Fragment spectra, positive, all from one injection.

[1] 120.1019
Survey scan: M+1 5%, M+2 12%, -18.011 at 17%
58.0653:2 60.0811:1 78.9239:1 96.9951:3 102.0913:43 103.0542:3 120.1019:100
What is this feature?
Ion C5H14NO2+, likely [M+H]+ of C5H13NO2; structure open. Estimated probability 0.82. RT 842 s.
Ranked candidates for C5H13NO2 [M+H]+: 0.24 Methyldiethanolamine, CN(CCO)CCO; 0.76 not listed
Annotated peaks: 58.0653: C3H8N+; 102.0913: C5H12NO+; 120.1019: C5H14NO2+ precursor

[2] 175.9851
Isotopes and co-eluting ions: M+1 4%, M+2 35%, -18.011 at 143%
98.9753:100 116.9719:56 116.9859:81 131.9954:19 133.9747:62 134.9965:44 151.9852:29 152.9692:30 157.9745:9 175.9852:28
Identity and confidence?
Likely inorganic or metal-containing ion. Estimated probability 0.80. RT 1912 s.

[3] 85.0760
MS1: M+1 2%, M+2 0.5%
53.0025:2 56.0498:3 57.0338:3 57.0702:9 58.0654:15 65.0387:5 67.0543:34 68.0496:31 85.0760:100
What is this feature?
Ion C4H9N2+, likely [M+H]+ of C4H8N2; structure open. RT 1619 s.

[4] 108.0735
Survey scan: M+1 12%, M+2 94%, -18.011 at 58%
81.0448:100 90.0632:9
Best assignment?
Best ion formula, uncertain: C4H11O3+. What was isolated is the M+1 isotope of that ion. RT 1306 s.

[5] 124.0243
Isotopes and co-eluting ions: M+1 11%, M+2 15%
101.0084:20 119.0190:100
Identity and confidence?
Probably not a sample metabolite as such: magnesium adduct ion, MgC4H6NO2+. Estimated probability 0.91. RT 2087 s.

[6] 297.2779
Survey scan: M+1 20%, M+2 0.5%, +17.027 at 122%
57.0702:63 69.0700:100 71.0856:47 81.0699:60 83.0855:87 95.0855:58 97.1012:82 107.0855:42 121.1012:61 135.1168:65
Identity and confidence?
A weak lead: FA 18:1 methyl ester, C19H36O2, [M+H]+. Estimated probability 0.65. RT 1679 s.
Annotated peaks: 57.0702: C4H9+; 69.0700: C5H9+; 71.0856: C5H11+; 81.0699: C6H9+; 83.0855: C6H11+; 95.0855: C7H11+; 97.1012: C7H13+; 107.0855: C8H11+; 121.1012: C9H13+; 135.1168: C10H15+

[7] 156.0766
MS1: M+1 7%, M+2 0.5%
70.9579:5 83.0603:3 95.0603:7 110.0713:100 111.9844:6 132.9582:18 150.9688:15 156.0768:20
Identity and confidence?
Tentatively histidine, NC(Cc1c[nH]cn1)C(=O)O (C6H9N3O2, [M+H]+). Class: Carboxylic acids and derivatives. Estimated probability 0.67. RT 1266 s.
Ranked candidates for C6H9N3O2 [M+H]+: 0.67 histidine, NC(Cc1c[nH]cn1)C(=O)O; 0.33 not listed
Annotated peaks: 95.0603: C5H7N2+; 110.0713: C5H8N3+; 156.0768: C6H10N3O2+ precursor

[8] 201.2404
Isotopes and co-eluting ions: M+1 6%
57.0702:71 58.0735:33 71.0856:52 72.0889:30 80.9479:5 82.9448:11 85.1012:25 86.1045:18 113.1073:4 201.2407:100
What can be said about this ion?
The ion is C13H30N+. Class: Organonitrogen compounds. What was isolated is the M+1 isotope of that ion. Estimated probability 0.98. RT 677 s.

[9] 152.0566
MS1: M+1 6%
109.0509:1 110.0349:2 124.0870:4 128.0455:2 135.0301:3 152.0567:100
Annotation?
The ion is C5H6N5O+. Estimated probability 1.00. RT 834 s.
Annotated peaks: 109.0509: C4H5N4+; 110.0349: C4H4N3O+; 135.0301: C5H3N4O+; 152.0567: C5H6N5O+ precursor

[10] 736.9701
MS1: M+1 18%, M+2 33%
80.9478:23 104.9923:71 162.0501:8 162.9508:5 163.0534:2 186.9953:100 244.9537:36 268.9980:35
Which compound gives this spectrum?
Probably not a sample metabolite as such: salt cluster ion, C16H24O16ClNa10+. Estimated probability 0.80. RT 927 s.

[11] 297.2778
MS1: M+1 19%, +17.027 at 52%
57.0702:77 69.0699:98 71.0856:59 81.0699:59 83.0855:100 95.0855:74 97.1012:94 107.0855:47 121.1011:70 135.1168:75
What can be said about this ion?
A weak lead: FA 18:1 methyl ester, C19H36O2, [M+H]+. Estimated probability 0.64. RT 1410 s.
Annotated peaks: 57.0702: C4H9+; 69.0699: C5H9+; 71.0856: C5H11+; 81.0699: C6H9+; 83.0855: C6H11+; 95.0855: C7H11+; 97.1012: C7H13+; 107.0855: C8H11+; 121.1011: C9H13+; 135.1168: C10H15+

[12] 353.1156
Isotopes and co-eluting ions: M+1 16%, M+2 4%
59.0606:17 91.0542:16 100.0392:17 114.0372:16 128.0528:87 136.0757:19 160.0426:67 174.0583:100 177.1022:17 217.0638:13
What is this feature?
Tentatively Benzylpenicilloic acid, CC1(C)SC(C(NC(=O)Cc2ccccc2)C(=O)O)NC1C(=O)O (C16H20N2O5S, [M+H]+). Class: Carboxylic acids and derivatives. Estimated probability 0.69. RT 877 s.
Ranked candidates for C16H20N2O5S [M+H]+: 0.69 Benzylpenicilloic acid, CC1(C)SC(C(NC(=O)Cc2ccccc2)C(=O)O)NC1C(=O)O; 0.07 CC1(C)C(C(=O)O)N2C(=O)C(NC(=O)Cc3ccccc3)C2[SH]1O; 0.24 not listed
Annotated peaks: 59.0606: C2H7N2+; 91.0542: C7H7+; 100.0392: C4H6NO2+; 114.0372: C5H8NS+; 128.0528: C6H10NS+; 136.0757: C8H10NO+; 160.0426: C6H10NO2S+; 174.0583: C7H12NO2S+; 177.1022: C10H13N2O+; 217.0638: C8H13N2O3S+

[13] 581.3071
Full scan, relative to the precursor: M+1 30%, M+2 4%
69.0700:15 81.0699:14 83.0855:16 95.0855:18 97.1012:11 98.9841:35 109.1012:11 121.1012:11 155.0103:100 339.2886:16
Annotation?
A weak lead: LPI 18:1, C27H51O12P, [M+H-H2O]+. Estimated probability 0.53. RT 777 s.
Annotated peaks: 69.0700: C5H9+; 81.0699: C6H9+; 83.0855: C6H11+; 95.0855: C7H11+; 97.1012: C7H13+; 98.9841: H4O4P+; 109.1012: C8H13+; 121.1012: C9H13+; 155.0103: C3H8O5P+; 339.2886: C21H39O3+

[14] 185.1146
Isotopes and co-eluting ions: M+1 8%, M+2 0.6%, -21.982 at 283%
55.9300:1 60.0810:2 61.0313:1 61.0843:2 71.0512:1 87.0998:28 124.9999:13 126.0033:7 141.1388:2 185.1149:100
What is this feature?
Low-mass fragments fit 60.0810 C3H10N+. RT 1213 s.

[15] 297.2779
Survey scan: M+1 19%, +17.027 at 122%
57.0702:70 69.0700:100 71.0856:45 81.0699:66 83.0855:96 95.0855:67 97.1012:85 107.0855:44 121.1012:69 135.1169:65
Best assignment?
A weak lead: FA 18:1 methyl ester, C19H36O2, [M+H]+. Estimated probability 0.65. RT 1823 s.
Annotated peaks: 57.0702: C4H9+; 69.0700: C5H9+; 71.0856: C5H11+; 81.0699: C6H9+; 83.0855: C6H11+; 95.0855: C7H11+; 97.1012: C7H13+; 107.0855: C8H11+; 121.1012: C9H13+; 135.1169: C10H15+

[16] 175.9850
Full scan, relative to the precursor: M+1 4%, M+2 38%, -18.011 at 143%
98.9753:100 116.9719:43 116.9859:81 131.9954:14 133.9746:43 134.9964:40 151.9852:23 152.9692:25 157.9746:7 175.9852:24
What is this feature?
Likely inorganic or metal-containing ion. Estimated probability 0.80. RT 1869 s.

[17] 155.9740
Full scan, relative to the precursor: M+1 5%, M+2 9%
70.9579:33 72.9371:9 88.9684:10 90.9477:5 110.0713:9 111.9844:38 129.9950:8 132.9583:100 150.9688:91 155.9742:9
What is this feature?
Likely inorganic or metal-containing ion. Estimated probability 0.80. RT 1170 s.

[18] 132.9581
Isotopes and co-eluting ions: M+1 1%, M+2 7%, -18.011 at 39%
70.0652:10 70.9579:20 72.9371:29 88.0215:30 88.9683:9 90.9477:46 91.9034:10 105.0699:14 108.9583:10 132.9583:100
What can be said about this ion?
Probably not a sample metabolite as such: iron adduct ion, FeC2H5O3+. Estimated probability 0.97. RT 1419 s.

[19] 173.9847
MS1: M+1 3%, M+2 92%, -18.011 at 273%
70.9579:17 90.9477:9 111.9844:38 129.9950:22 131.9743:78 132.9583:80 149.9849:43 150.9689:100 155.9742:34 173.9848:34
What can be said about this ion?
Likely inorganic or metal-containing ion. Estimated probability 0.80. RT 1911 s.

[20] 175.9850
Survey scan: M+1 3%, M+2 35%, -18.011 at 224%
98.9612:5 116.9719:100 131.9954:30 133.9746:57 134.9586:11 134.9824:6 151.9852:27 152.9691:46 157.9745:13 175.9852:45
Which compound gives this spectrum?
Likely inorganic or metal-containing ion. Estimated probability 0.80. RT 1421 s.

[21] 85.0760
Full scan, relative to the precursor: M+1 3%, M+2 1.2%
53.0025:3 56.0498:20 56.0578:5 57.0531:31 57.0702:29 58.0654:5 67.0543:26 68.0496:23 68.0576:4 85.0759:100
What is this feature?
Mass differences fit NH3 to 68.0496, HCN to 58.0654. Low-mass fragments fit 68.0496 C4H6N+, 58.0654 C3H8N+, 57.0702 C4H9+, 56.0498 C3H6N+. RT 1349 s.

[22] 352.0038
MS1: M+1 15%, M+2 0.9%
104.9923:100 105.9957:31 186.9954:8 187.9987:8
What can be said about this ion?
Formula candidates: C9H16NNaO6PS2+ 0.26. RT 1039 s.

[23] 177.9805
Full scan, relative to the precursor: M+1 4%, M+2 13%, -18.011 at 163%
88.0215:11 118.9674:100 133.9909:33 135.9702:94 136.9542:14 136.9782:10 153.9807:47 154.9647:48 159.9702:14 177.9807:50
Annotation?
Likely inorganic or metal-containing ion. Estimated probability 0.80. RT 1482 s.

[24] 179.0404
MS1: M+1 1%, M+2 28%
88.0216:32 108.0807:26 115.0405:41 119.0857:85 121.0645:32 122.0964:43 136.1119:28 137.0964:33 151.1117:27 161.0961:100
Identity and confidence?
Not annotated. RT 763 s.

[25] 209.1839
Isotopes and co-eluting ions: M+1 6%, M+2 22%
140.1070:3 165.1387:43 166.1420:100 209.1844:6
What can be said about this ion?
The ion is C12H22N3+. What was isolated is the M+1 isotope of that ion. RT 591 s.

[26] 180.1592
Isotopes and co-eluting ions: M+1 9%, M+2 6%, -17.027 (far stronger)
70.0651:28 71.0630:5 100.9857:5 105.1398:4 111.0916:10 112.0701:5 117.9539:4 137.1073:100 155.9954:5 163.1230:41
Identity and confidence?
Not annotated. RT 1268 s.

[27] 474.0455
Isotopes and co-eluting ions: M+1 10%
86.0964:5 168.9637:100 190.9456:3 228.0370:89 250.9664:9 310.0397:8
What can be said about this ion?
No confident match or formula. RT 1203 s.

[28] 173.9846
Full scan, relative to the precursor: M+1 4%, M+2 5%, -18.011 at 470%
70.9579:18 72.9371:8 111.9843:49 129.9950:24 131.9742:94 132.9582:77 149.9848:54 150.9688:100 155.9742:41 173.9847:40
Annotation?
Likely inorganic or metal-containing ion. Estimated probability 0.80. RT 1205 s.

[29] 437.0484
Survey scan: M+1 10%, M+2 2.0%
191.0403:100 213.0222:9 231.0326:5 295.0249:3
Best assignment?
Formula candidates: C16H14N4O9P+ 0.10. RT 1069 s.

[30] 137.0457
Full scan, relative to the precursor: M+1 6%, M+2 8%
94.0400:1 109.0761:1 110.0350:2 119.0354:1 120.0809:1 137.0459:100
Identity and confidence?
Ion C5H5N4O+, likely [M+H]+ of C5H4N4O; structure open. Estimated probability 0.79. RT 748 s.
Ranked candidates for C5H4N4O [M+H]+: 0.34 Hypoxanthine, Oc1ncnc2nc[nH]c12; 0.08 Allopurinol, Oc1ncnc2n[nH]cc12; 0.05 3-hydroxyimidazo[4,5-b]pyrazine, On1cnc2nccnc21; 0.53 not listed
Annotated peaks: 94.0400: C4H4N3+; 110.0350: C4H4N3O+; 119.0354: C5H3N4+; 137.0459: C5H5N4O+ precursor

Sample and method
Sample origin: Mus musculus
Acquired on: Thermo Exactive Plus Orbitrap
This injection: treatment: LPS; time: 9 h; genotype: wild type; method: HILIC, positive mode; material: bone marrow-derived macrophages; chromatography: HILIC; XBridge BEH Amide (150 x 2.1mm, 2.5um)
Project: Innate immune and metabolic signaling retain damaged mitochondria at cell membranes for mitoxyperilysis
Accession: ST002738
